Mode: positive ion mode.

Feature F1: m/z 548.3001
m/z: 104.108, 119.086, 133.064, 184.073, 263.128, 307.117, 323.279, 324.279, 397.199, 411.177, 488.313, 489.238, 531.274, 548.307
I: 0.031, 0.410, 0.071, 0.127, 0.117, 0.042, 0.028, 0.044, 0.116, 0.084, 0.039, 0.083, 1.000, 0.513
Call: Small ions: 119.086 C9H11+. Candidate ion formulas, none certain: C33H42NO6+ (score 0.15, explains 86%). Retention time: 119 s.

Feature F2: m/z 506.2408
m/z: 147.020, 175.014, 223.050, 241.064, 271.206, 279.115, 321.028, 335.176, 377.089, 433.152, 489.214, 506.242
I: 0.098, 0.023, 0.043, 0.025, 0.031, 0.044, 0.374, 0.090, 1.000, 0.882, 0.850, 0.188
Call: Likely formula C23H38O7P2 ([M+NH4]+, ion C23H42NO7P2+). Retention time: 124 s.
Possible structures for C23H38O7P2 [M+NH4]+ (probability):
CC(C)(C)c1cc(C(C)(C)C)c(OP2OCC3(CO2)COP(=O)(O)OC3)c(C(C)(C)C)c1 (in silico) 0.18
none of these 0.82
Peak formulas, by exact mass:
147.020 C5H8O3P+
279.115 C15H20O3P+
321.028 C11H15O7P2+ (loss of C12H27N)
377.089 C15H23O7P2+ (loss of C8H19N)
433.152 C19H31O7P2+ (loss of C4H11N)
489.214 C23H39O7P2+ (loss of NH3)
506.242 precursor

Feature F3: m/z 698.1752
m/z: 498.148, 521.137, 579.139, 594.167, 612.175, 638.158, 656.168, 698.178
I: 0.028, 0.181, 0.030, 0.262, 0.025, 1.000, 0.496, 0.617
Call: Neutral losses: C2H2O to 656.168, C2H4O2 to 638.158. Candidate ion formulas, none certain: C26H36NO21+ (score 0.12, explains 100%). Retention time: 58 s.

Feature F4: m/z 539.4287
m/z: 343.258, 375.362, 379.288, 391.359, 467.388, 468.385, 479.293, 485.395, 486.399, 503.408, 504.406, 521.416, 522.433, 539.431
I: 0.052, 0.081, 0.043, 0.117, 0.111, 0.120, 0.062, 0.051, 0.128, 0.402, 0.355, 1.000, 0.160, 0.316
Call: Best ion formula, uncertain: C32H59O6+. A better scan would help confirm this. Retention time: 88 s.

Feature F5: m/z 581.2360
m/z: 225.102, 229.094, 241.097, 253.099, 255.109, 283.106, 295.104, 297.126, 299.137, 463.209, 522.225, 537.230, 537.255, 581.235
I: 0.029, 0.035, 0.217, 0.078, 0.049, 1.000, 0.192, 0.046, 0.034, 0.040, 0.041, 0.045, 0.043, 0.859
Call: Best ion formula, uncertain: C33H33N4O6+. Retention time: 76 s.
Peak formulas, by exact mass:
241.097 C14H13N2O2+
253.099 C15H13N2O2+
255.109 C10H15N4O4+
295.104 C12H15N4O5+
581.235 precursor

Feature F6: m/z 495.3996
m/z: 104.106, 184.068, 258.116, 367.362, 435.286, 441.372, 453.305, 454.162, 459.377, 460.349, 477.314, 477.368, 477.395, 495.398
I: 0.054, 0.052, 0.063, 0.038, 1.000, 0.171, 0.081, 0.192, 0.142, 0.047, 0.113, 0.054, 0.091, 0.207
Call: Neutral losses: 3 H2O to 441.372. Small ions: 104.106 C5H14NO+. Retention time: 83 s.

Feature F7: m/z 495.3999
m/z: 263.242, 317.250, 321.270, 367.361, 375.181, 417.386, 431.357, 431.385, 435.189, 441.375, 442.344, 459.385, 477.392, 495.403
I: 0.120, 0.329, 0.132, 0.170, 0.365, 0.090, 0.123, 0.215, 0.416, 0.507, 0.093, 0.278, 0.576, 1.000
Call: Best ion formula, uncertain: C30H55O5+. Retention time: 100 s.

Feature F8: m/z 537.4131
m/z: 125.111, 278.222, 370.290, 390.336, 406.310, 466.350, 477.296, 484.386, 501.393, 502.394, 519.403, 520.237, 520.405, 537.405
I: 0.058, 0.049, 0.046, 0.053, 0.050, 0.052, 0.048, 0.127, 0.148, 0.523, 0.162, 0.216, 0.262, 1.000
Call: Neutral losses: 2 H2O to 501.393. Retention time: 73 s.

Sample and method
Source: Homo sapiens
Clinical group: Coats disease
Dataset: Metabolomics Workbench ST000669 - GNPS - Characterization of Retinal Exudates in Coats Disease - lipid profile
Tags: Metabolomics Workbench, ST000669, MS analysis
Repository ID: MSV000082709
